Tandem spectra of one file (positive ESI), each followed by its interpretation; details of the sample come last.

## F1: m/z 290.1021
62.9128 56, 68.9269 63, 91.9037 90, 119.0493 147 "C8H7O+", 123.0443 372 "C7H7O2+"
126.0551 999 "C6H8NO2+", 135.0444 120 "C8H7O2+", 147.0443 225 "C9H7O2+", 165.0556 259 "C9H9O3+", 194.1673 66
290.1031 456 "C15H16NO5+ precursor"
What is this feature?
C15H16NO5+; most likely C15H15NO5 as [M+H]+. No structure assigned. RT 0.8 min.
Chance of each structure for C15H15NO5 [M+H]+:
Cc1c(O)c(=O)ccn1C(Cc1ccc(O)cc1)C(=O)O, p=30%
Cc1cc(O)cc(=O)n1C(Cc1ccc(O)cc1)C(=O)O (in silico), p=8%
other, p=62%

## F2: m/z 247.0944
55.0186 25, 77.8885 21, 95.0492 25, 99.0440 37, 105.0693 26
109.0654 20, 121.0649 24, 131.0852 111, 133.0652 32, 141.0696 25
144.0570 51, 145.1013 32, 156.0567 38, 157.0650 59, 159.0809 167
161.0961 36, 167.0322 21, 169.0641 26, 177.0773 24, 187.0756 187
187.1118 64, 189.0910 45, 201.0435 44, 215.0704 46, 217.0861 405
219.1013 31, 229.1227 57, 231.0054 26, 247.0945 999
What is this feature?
Small ions: 145.1013 C11H13+, 141.0696 C11H9+, 131.0852 C10H11+, 121.0649 C8H9O+, 109.0654 C7H9O+, 99.0440 C5H7O2+, 95.0492 C6H7O+. RT 2.9 min.

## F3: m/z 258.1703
55.0547 29, 67.0548 58 "C5H7+", 69.0706 37, 85.0284 58 "C4H5O2+", 86.0603 334 "C4H8NO+"
87.0445 40 "C4H7O2+", 91.9049 70, 93.0701 78 "C7H9+", 95.0856 308 "C7H11+", 104.0706 288 "C4H10NO2+"
109.1013 179 "C8H13+", 119.0859 117 "C9H11+", 137.0963 190 "C9H13O+", 144.1382 128 "C8H18NO+", 155.1069 829 "C9H15O2+"
157.0491 38, 194.1909 41, 198.1492 59 "C11H20NO2+", 212.2012 999, 240.1607 80
258.1703 131 "C13H24NO4+ precursor"
Identity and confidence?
C13H24NO4+; most likely C13H23NO4 as [M+H]+. No structure assigned. RT 3.3 min.

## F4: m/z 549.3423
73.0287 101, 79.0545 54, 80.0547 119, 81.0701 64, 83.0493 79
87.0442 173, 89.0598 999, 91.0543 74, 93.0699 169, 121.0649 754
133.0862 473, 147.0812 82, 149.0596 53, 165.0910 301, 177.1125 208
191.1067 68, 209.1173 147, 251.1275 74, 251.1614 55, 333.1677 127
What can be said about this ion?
Tentative formulas, best first: C31H49O8+ (score 0.81, explains 85%). Assuming C31H49O8+: fragments: 251.1275 C14H19O4+, 209.1173 C12H17O3+, 191.1067 C12H15O2+, 165.0910 C10H13O2+, 149.0596 C9H9O2+, 147.0812 C10H11O+, 121.0649 C8H9O+, 93.0699 C7H9+, 91.0543 C7H7+, 87.0442 C4H7O2+, 83.0493 C5H7O+, 81.0701 C6H9+, 79.0545 C6H7+, 73.0287 C3H5O2+. RT 4.0 min.

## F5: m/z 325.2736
55.0548 180 "C4H7+", 57.0704 649 "C4H9+", 67.0547 683 "C5H7+", 69.0703 555 "C5H9+", 71.0858 198 "C5H11+"
79.0543 227 "C6H7+", 81.0702 897 "C6H9+", 83.0857 636 "C6H11+", 93.0700 522 "C7H9+", 95.0855 999 "C7H11+"
97.0647 116 "C6H9O+", 97.1012 260 "C7H13+", 107.0857 486 "C8H11+", 109.1013 700 "C8H13+", 111.0807 222 "C7H11O+"
119.0856 193 "C9H11+", 121.1011 785 "C9H13+", 123.1171 233 "C9H15+", 127.1118 502 "C8H15O+", 133.1011 143 "C10H13+"
135.1169 912 "C10H15+", 137.1327 259 "C10H17+", 139.0755 126 "C8H11O2+", 145.1016 118 "C11H13+", 147.1175 134 "C11H15+"
149.1325 460 "C11H17+", 151.1485 200 "C11H19+", 159.1168 126 "C12H15+", 161.1324 185 "C12H17+", 163.1482 127 "C12H19+"
167.1430 251 "C11H19O+", 169.1222 229 "C10H17O2+", 233.2267 627 "C17H29+", 243.2107 224 "C18H27+", 261.2213 536 "C18H29O+"
279.2323 957 "C18H31O2+"
Best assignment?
C20H37O3+; most likely C20H36O3 as [M+H]+. No structure assigned. Class: Fatty Acyls. RT 5.3 min.

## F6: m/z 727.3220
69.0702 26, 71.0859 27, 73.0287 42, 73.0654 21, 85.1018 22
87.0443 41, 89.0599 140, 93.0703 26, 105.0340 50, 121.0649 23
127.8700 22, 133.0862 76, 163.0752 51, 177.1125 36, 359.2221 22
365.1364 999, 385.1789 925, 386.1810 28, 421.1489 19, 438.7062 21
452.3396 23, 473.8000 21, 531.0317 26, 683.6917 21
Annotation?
Small ions: 133.0862 C6H13O3+, 89.0599 C4H9O2+. RT 5.4 min.

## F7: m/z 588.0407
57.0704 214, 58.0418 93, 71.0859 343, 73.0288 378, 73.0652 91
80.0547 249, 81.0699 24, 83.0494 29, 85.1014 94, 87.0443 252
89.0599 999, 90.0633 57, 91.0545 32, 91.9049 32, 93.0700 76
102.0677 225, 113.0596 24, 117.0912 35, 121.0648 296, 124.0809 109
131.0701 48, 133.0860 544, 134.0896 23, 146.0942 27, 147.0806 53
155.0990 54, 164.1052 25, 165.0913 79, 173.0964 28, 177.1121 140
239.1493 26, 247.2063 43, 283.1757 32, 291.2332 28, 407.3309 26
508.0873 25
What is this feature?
Small ions: 165.0913 C10H13O2+, 133.0860 C6H13O3+, 121.0648 C8H9O+, 93.0700 C7H9+, 89.0599 C4H9O2+, 87.0443 C4H7O2+, 85.1014 C6H13+, 73.0652 C4H9O+, 73.0288 C3H5O2+, 71.0859 C5H11+, 57.0704 C4H9+. RT 5.4 min.

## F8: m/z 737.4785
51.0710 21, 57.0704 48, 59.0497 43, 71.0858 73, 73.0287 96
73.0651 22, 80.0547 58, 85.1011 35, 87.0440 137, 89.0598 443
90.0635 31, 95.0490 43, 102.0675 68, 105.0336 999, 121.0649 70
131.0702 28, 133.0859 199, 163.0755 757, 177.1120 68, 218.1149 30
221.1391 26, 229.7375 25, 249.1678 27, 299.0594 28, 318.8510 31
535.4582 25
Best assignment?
Small ions: 133.0859 C6H13O3+, 121.0649 C8H9O+, 89.0598 C4H9O2+, 87.0440 C4H7O2+, 73.0287 C3H5O2+, 71.0858 C5H11+. RT 5.4 min.

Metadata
Sample origin: Homo sapiens
Mass spectrometer: Q Exactive
Clinical group: Staphylococcus aureus device infection
Treatment: bacteriophage therapy with antibiotics
Time: day 18
Extract: ethanol-water (1:1)
Method: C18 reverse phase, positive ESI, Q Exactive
Material: skin swab
Project: Bacteriophage
